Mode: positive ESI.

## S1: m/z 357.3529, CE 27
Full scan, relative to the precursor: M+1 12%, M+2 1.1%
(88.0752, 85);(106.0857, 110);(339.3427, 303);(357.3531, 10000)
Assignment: Ion formula probably C22H46NO2+. What was isolated is the M+1 isotope of that ion. Observed at 3.2 min.

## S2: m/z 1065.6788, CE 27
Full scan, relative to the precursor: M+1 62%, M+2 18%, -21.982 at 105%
(86.0960, 797) C5H12N+;(146.9808, 3271) C2H5NaO4P+;(339.2870, 1294);(485.2605, 9829);(544.3336, 10000)
Assignment: Ion formula C52H104N2NaO14P2+; adduct and structure open. Class: Glycerophospholipids. Confidence 0.96. Observed at 3.2 min.

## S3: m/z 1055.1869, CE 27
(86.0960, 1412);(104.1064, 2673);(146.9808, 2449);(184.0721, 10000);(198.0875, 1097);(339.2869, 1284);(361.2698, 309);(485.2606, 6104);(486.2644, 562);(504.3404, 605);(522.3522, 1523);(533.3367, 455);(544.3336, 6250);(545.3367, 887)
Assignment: By mass alone: 104.1064 C5H14NO+, 86.0960 C5H12N+. The spectrum may be mixed. Observed at 3.3 min.

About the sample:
Organism: Helicoverpa armigera
Acquired on: Thermo Fusion Tribrid Orbitrap
Run details: time: early response (0.5-6 h); treatment: artificial diet with rCanPI-7 protease inhibitor; material: whole larvae; method: positive mode; medium: artificial diet; chromatography: Reversed phase; ACQUITY UPLC HSS T3 (100 x 2.1mm,1.8um)
Study: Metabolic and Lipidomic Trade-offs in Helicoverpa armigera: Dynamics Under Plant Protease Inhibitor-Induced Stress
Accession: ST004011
